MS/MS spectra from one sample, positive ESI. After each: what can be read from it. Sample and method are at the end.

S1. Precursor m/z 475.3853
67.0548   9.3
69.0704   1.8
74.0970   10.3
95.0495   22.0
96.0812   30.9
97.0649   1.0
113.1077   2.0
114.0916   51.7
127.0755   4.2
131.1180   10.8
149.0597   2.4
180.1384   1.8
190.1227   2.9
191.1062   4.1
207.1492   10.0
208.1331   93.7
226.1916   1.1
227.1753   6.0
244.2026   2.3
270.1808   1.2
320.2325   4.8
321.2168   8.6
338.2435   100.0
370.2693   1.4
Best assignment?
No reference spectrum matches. No confident formula. Small ions: 131.1180 C6H15N2O+, 114.0916 C6H12NO+, 96.0812 C6H10N+, 95.0495 C6H7O+, 74.0970 C4H12N+, 67.0548 C5H7+. Eluted at 4.0 min.

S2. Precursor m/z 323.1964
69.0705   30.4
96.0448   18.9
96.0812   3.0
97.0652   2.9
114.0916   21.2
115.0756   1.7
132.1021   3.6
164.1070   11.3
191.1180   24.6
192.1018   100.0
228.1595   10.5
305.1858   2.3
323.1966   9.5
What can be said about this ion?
Ion C17H27N2O4+, likely [M+H]+ of C17H26N2O4; structure open. Estimated probability 0.88. Eluted at 4.0 min.
Annotated peaks: 323.1966: precursor; 228.1595: C12H22NO3+ loss of C5H5NO; 192.1018: C11H14NO2+ loss of C6H13NO2; 191.1180: C11H15N2O+ loss of C6H12O3; 164.1070: C10H14NO+ loss of C7H13NO3; 114.0916: C6H12NO+; 96.0448: C5H6NO+; 69.0705: C5H9+

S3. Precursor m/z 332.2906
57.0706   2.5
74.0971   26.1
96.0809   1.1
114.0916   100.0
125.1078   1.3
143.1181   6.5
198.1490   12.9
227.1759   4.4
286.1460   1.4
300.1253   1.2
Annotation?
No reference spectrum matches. Candidate ion formulas, none certain: C17H38N3O3+, score 0.28. Small ions: 143.1181 C7H15N2O+, 114.0916 C6H12NO+, 74.0971 C4H12N+. Eluted at 4.0 min.

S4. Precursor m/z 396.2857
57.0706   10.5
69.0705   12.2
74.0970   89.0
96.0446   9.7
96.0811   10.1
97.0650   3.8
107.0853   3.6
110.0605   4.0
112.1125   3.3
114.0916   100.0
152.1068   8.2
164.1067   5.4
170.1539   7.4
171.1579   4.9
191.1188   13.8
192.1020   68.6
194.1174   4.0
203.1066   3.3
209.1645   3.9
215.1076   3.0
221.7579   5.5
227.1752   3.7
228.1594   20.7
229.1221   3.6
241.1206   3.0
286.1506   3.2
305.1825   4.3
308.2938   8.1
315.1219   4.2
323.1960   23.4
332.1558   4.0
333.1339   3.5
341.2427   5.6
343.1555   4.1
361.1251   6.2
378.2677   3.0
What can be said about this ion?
Ion formula probably C21H38N3O4+. Estimated probability 0.88. Eluted at 4.0 min.
Annotated peaks: 228.1594: C12H22NO3+ loss of C9H16N2O; 194.1174: C11H16NO2+; 192.1020: C11H14NO2+; 191.1188: C11H15N2O+; 170.1539: C10H20NO+; 164.1067: C10H14NO+; 152.1068: C9H14NO+; 114.0916: C6H12NO+; 96.0811: C6H10N+; 96.0446: C5H6NO+; 74.0970: C4H12N+; 69.0705: C5H9+; 57.0706: C4H9+

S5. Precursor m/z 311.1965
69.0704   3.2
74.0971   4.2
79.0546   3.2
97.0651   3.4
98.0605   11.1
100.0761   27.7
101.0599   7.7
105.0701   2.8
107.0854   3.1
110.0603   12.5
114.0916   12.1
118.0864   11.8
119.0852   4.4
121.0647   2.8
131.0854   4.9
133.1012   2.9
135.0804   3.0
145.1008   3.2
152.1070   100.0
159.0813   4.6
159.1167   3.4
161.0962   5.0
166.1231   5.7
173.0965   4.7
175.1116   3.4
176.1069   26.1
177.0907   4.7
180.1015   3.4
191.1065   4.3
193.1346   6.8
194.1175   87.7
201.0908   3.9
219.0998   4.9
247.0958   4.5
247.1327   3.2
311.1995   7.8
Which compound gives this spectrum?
Ion formula probably C16H27N2O4+. Estimated probability 0.52. Eluted at 4.0 min.
Annotated peaks: 311.1995: precursor; 194.1175: C11H16NO2+ loss of C5H11NO2; 193.1346: C11H17N2O+ loss of C5H10O3; 191.1065: C12H15O2+ loss of C4H12N2O2; 177.0907: C11H13O2+ loss of C5H14N2O2; 176.1069: C11H14NO+ loss of C5H13NO3; 166.1231: C10H16NO+ loss of C6H11NO3; 161.0962: C11H13O+ loss of C5H14N2O3; 159.0813: C11H11O+ loss of C5H16N2O3; 152.1070: C9H14NO+ loss of C7H13NO3; 131.0854: C10H11+ loss of C6H16N2O4; 119.0852: C9H11+ loss of C7H16N2O4; 118.0864: C5H12NO2+ loss of C11H15NO2; 114.0916: C6H12NO+ loss of C10H15NO3; 110.0603: C6H8NO+; 101.0599: C5H9O2+; 100.0761: C5H10NO+; 98.0605: C5H8NO+; 74.0971: C4H12N+

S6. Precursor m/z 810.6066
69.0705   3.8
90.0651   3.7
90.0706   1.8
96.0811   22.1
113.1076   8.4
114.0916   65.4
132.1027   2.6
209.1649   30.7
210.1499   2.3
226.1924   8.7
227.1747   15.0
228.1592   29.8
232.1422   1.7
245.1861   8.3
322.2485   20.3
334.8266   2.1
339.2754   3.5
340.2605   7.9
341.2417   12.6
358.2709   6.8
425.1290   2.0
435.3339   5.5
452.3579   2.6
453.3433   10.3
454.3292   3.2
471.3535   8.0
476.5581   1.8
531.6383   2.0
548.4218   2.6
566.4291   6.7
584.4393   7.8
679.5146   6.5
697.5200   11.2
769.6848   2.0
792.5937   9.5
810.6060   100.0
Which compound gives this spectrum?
Ion C42H80N7O8+, likely [M+H]+ of C42H79N7O8; structure open. Estimated probability 0.75. Eluted at 4.0 min.
Annotated peaks: 810.6060: precursor; 584.4393: C30H58N5O6+; 566.4291: C30H56N5O5+; 471.3535: C22H45N7O4+•; 454.3292: C24H44N3O5+; 453.3433: C23H49O8+; 358.2709: C18H36N3O4+; 340.2605: C18H34N3O3+; 322.2485: C16H30N6O+•; 245.1861: C12H25N2O3+; 228.1592: C12H22NO3+; 226.1924: C12H24N3O+; 209.1649: C12H21N2O+; 114.0916: C6H12NO+; 113.1076: C6H13N2+; 96.0811: C6H10N+; 69.0705: C5H9+
Structure candidates for C42H79N7O8 [M+H]+, most likely first: NCCCCCC(=O)NCCCCCC(=O)NCCCCCC(=O)NCCCCCC(=O)NCCCCCC(=O)NCCCCCC(=O)NCCCCCC(=O)O (in silico) 0.17; other 0.83

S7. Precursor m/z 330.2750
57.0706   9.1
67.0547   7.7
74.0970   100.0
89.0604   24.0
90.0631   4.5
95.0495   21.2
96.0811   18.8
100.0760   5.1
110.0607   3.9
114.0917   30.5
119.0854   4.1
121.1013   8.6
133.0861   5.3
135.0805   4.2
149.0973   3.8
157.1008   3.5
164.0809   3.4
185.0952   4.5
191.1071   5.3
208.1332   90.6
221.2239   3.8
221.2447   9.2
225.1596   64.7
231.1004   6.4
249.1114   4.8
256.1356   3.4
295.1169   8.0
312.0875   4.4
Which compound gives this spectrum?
Ion formula probably C17H36N3O3+. This spectrum alone may not be enough to confirm it. Estimated probability 0.67. Eluted at 4.0 min.
Annotated peaks: 135.0805: C9H11O+ loss of C8H25N3O2; 121.1013: C9H13+; 119.0854: C9H11+; 114.0917: C6H12NO+; 100.0760: C5H10NO+; 96.0811: C6H10N+; 95.0495: C6H7O+; 74.0970: C4H12N+; 67.0547: C5H7+; 57.0706: C4H9+

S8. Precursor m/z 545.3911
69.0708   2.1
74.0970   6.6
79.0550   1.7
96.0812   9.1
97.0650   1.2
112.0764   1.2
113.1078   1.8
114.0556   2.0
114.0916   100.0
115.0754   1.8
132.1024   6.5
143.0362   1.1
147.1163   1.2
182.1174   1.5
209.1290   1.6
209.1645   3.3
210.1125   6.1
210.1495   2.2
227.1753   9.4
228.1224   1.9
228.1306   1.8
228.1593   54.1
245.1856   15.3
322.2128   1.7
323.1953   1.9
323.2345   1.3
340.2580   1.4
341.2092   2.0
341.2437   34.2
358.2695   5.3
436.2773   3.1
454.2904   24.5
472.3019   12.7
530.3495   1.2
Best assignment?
Ion C27H53N4O7+, likely [M+NH4]+ of C27H49N3O7; structure open. Estimated probability 0.76. Eluted at 4.0 min.
Annotated peaks: 472.3019: C23H42N3O7+ loss of C4H11N; 341.2437: C18H33N2O4+; 228.1593: C12H22NO3+; 227.1753: C12H23N2O2+; 210.1125: C11H16NO3+; 132.1024: C6H14NO2+; 114.0916: C6H12NO+; 96.0812: C6H10N+; 74.0970: C4H12N+

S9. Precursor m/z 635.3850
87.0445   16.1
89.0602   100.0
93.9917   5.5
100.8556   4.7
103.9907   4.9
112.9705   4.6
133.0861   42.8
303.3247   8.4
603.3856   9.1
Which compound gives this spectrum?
Likely HO-PEG14-OH, OCCOCCOCCOCCOCCOCCOCCOCCOCCOCCOCCOCCOCCOCCO (C28H58O15, [M+H]+). Estimated probability 0.80. Eluted at 4.1 min.
Annotated peaks: 133.0861: C6H13O3+; 89.0602: C4H9O2+; 87.0445: C4H7O2+
Structure candidates for C28H58O15 [M+H]+, most likely first: HO-PEG14-OH, OCCOCCOCCOCCOCCOCCOCCOCCOCCOCCOCCOCCOCCOCCO 0.80; other 0.20

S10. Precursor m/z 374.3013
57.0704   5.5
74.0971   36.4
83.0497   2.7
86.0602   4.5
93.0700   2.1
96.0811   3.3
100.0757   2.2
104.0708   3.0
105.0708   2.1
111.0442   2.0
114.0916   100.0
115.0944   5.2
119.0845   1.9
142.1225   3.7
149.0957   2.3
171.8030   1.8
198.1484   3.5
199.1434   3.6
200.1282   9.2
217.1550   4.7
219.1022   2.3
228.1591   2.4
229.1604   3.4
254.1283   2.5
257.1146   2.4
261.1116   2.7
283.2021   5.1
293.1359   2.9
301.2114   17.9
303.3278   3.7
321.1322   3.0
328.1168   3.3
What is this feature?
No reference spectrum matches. Candidate ion formulas, none certain: C19H40N3O4+, score 0.18. Small ions: 114.0916 C6H12NO+, 74.0971 C4H12N+, 57.0704 C4H9+. Eluted at 4.1 min.

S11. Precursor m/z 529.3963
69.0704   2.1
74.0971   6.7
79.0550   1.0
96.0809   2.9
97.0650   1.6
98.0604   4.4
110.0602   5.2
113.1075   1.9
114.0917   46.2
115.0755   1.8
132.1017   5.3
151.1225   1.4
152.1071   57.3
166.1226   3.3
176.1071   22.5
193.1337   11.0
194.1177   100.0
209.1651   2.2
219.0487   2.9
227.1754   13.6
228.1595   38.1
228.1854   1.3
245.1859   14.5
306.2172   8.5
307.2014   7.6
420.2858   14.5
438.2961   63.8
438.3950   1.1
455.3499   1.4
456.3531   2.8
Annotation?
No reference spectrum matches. No confident formula. Small ions: 152.1071 C9H14NO+, 114.0917 C6H12NO+, 110.0602 C6H8NO+. Eluted at 4.1 min.

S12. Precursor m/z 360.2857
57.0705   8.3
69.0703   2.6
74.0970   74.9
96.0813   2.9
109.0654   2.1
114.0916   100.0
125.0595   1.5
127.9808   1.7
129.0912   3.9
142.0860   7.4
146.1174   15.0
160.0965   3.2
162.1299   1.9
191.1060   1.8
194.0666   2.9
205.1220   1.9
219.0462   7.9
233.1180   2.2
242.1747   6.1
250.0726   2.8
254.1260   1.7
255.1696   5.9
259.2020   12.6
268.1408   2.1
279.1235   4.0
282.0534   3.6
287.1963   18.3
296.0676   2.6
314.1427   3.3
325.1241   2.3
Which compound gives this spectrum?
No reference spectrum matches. Candidate ion formulas, none certain: C18H38N3O4+, score 0.40. Small ions: 114.0916 C6H12NO+, 74.0970 C4H12N+, 57.0705 C4H9+. Eluted at 4.1 min.

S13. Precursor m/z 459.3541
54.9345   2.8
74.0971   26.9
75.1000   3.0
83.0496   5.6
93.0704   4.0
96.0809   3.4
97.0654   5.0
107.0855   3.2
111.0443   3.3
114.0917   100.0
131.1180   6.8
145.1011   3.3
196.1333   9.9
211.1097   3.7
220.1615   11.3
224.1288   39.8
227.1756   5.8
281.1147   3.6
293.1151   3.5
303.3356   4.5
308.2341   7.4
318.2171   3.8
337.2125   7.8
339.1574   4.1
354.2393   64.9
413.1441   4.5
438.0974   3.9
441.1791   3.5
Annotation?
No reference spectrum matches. Candidate ion formulas, none certain: C23H47N4O5+, score 0.20. Small ions: 131.1180 C6H15N2O+, 114.0917 C6H12NO+, 83.0496 C5H7O+, 74.0971 C4H12N+. Eluted at 4.1 min.

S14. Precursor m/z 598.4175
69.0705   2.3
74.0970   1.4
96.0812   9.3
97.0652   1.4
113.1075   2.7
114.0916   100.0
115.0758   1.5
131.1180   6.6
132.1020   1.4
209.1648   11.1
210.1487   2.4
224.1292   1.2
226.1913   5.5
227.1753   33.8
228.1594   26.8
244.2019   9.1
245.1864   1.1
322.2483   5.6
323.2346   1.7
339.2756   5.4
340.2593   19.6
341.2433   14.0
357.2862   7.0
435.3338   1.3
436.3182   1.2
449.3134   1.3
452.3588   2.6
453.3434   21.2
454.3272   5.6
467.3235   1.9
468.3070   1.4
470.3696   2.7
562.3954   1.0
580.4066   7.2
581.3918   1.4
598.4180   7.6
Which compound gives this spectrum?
Ion C30H56N5O7+, likely [M+H]+ of C30H55N5O7; structure open. Likely class: Fatty Acyls. Estimated probability 0.82. Eluted at 4.1 min.
Annotated peaks: 598.4180: precursor; 453.3434: C24H45N4O4+ loss of C6H11NO3; 357.2862: C18H37N4O3+; 341.2433: C16H31N5O3+•; 339.2756: C18H35N4O2+; 244.2019: C12H26N3O2+; 228.1594: C12H22NO3+; 227.1753: C12H23N2O2+; 226.1913: C12H24N3O+; 209.1648: C12H21N2O+; 131.1180: C6H15N2O+; 114.0916: C6H12NO+; 96.0812: C6H10N+
Structure candidates for C30H55N5O7 [M+H]+, most likely first: NC(=O)CCCCCNC(=O)CCCCCNC(=O)CCCCCNC(=O)CCCCCNC(=O)CCCCC(=O)O (in silico) 0.10; other 0.90

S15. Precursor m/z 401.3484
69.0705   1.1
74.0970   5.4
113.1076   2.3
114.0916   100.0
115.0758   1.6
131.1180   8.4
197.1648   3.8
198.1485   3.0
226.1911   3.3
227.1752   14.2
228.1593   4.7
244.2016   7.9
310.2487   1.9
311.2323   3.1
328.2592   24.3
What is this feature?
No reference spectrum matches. Candidate ion formulas, none certain: C21H45N4O3+, score 0.13. Small ions: 131.1180 C6H15N2O+, 114.0916 C6H12NO+, 74.0970 C4H12N+. Eluted at 4.1 min.

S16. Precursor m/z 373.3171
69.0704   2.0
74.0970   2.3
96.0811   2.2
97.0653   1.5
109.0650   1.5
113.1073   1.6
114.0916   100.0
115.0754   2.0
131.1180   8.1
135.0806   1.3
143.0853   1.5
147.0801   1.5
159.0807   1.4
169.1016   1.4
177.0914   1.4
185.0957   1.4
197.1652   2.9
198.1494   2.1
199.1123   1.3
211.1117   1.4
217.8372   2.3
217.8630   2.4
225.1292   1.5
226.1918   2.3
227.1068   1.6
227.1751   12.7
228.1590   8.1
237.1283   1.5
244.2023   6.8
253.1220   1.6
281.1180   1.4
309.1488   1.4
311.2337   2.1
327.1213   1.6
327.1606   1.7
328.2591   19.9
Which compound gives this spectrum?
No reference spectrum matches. Candidate ion formulas, none certain: C19H41N4O3+, score 0.18. Mass differences fit C2H7N to 328.2591. Small ions: 131.1180 C6H15N2O+, 114.0916 C6H12NO+. Eluted at 4.1 min.

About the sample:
Source given for the study: environmental samples
MS platform: Q Exactive
Method: LC-MS/MS positive mode, Q Exactive
Material: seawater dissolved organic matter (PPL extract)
Setting: shipboard incubation experiment
Study: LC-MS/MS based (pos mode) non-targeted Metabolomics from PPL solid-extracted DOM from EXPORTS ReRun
